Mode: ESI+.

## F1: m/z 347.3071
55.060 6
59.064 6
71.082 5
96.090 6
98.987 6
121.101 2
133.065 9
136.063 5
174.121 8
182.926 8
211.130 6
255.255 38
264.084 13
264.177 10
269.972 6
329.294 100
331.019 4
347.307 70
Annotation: Best ion formula, uncertain: C20H41O4+. The selected precursor is its M+2 isotope peak. RT 189 s.

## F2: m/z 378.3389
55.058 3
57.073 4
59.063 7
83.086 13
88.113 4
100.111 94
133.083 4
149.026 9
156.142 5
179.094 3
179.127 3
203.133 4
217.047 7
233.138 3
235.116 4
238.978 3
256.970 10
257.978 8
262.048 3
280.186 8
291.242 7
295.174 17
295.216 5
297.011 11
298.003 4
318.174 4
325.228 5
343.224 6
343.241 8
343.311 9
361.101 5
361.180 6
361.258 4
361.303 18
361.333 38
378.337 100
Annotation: By mass alone: 100.111 C6H14N+, 83.086 C6H11+. No confident formula. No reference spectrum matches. RT 201 s.

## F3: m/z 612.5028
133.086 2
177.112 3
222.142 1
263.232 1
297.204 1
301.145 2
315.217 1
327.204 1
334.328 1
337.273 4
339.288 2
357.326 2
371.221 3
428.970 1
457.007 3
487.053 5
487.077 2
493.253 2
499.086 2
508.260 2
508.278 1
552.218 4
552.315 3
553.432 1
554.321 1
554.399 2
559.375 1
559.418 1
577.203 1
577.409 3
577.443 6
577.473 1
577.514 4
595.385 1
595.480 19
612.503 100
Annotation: Best ion formula, uncertain: C32H70NO9+. RT 202 s.

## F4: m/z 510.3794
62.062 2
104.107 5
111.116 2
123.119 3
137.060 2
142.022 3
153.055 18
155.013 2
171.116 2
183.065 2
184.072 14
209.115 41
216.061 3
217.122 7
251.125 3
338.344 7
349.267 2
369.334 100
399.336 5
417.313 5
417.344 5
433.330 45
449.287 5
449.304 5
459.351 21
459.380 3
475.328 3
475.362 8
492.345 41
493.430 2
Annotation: Best ion formula, uncertain: C29H52NO6+. RT 204 s.

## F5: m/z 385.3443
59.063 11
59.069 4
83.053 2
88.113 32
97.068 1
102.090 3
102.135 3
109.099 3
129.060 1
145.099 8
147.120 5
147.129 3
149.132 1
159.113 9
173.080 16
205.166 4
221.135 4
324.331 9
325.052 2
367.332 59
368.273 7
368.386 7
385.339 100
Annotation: Neutral losses: H2O to 367.332. By mass alone: 88.113 C5H14N+. Candidate ion formulas, none certain: C22H45N2O3+, score 0.49. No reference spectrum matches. RT 219 s.

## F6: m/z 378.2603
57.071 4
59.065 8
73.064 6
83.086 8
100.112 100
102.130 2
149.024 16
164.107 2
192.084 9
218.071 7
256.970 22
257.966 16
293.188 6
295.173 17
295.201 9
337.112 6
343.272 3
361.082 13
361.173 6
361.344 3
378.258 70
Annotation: By mass alone: 100.112 C6H14N+, 83.086 C6H11+. No confident formula. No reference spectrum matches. RT 224 s.

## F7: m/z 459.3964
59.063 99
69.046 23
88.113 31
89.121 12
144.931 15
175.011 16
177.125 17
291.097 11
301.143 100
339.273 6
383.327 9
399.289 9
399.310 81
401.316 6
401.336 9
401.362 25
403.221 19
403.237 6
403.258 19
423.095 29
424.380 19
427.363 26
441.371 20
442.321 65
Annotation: By mass alone: 88.113 C5H14N+, 69.046 C3H5N2+. No confident formula. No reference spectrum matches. RT 224 s.

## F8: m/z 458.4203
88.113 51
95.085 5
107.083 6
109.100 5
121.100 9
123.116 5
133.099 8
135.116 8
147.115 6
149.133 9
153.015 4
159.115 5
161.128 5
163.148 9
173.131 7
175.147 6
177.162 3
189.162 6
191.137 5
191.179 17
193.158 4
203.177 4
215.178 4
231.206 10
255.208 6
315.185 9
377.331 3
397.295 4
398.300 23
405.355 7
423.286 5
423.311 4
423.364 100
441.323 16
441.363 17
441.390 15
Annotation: By mass alone: 163.148 C12H19+, 149.133 C11H17+, 135.116 C10H15+, 123.116 C9H15+, 95.085 C7H11+, 88.113 C5H14N+. No confident formula. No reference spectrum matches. RT 251 s.

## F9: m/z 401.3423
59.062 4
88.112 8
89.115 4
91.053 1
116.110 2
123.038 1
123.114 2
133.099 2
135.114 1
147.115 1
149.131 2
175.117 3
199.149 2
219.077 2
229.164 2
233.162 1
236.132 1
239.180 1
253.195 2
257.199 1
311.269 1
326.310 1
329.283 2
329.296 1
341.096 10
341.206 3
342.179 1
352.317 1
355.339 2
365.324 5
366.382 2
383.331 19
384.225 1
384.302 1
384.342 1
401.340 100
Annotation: Composition C27H45O2+; not identified further. RT 254 s.

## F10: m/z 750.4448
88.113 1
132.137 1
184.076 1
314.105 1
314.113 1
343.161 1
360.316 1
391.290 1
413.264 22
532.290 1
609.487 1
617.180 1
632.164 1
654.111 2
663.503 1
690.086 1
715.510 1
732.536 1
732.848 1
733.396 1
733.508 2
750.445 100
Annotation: [M+Na]+ of C44H61N3O6; best candidate, uncertain: CC(C)(C)c1cc(Cn2c(=O)n(Cc3cc(C(C)(C)C)c(O)c(C(C)(C)C)c3)c(=O)n(Cc3cc(C(C)(C)C)c(O)c(C(C)(C)C)c3)c2=O)ccc1O. This ion alone may not settle the call. RT 255 s.

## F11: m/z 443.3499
59.062 2
102.126 1
125.134 2
133.064 2 C9H9O+
142.085 2
151.074 5 C9H11O2+
151.085 1
155.038 2
165.088 4
177.091 10 C11H13O2+
179.065 9
189.089 1
191.103 2
193.082 3
203.110 6
205.117 1
217.118 3
219.098 2
219.135 1
229.118 1
231.138 2 C15H19O2+
243.137 3 C16H19O2+
249.257 2 C18H33+
257.152 2
301.142 6
323.221 6
345.231 1
352.330 2
365.183 2
383.273 1
383.331 3 C27H43O+ loss of C2H4O2
385.309 6 C26H41O2+ loss of C3H6O
401.336 2
425.341 23 C29H45O2+ loss of H2O
425.385 2
443.350 100 C29H47O3+ (precursor)
Annotation: Best ion formula, uncertain: C29H47O3+. RT 264 s.

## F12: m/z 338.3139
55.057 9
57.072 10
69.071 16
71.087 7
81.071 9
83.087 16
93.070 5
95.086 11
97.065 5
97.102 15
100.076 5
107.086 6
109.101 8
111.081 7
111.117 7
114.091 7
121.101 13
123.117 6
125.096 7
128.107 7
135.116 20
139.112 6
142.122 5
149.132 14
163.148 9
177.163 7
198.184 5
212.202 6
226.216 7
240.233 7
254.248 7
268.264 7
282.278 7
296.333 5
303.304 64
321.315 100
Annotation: By mass alone: 135.116 C10H15+, 123.117 C9H15+, 121.101 C9H13+, 111.117 C8H15+, 111.081 C7H11O+, 109.101 C8H13+, 107.086 C8H11+, 100.076 C5H10NO+, 97.102 C7H13+, 95.086 C7H11+, 93.070 C7H9+. No confident formula. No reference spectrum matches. RT 267 s.

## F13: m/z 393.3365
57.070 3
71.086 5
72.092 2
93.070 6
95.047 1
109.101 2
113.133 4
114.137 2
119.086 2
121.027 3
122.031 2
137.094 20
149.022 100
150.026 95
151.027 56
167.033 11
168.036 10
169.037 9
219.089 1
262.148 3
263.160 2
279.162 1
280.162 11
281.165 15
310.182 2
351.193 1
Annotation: By mass alone: 93.070 C7H9+, 71.086 C5H11+. No confident formula. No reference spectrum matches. RT 267 s.

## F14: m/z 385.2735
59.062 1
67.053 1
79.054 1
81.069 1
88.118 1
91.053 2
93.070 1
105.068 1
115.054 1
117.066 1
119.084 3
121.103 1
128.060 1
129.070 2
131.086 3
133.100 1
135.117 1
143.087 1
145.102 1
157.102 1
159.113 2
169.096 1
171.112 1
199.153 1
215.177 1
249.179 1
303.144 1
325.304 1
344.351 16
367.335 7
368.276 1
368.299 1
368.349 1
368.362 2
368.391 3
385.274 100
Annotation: Best ion formula, uncertain: C25H37O3+. RT 269 s.

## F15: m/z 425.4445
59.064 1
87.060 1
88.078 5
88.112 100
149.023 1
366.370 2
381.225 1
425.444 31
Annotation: By mass alone: 88.112 C5H14N+. Candidate ion formulas, none certain: C27H57N2O+, score 0.13. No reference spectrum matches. RT 269 s.

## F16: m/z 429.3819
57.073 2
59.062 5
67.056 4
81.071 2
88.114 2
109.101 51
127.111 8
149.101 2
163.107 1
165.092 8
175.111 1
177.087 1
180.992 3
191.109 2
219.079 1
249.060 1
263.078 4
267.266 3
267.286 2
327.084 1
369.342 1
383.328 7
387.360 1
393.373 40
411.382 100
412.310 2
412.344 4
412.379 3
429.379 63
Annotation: By mass alone: 165.092 C10H13O2+, 109.101 C8H13+. No confident formula. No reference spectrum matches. RT 274 s.

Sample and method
Source: Mus musculus
Sample metadata: medium: high fat diet for 10 weeks; method: QTOF positive mode; genotype: wild type; material: liver
Data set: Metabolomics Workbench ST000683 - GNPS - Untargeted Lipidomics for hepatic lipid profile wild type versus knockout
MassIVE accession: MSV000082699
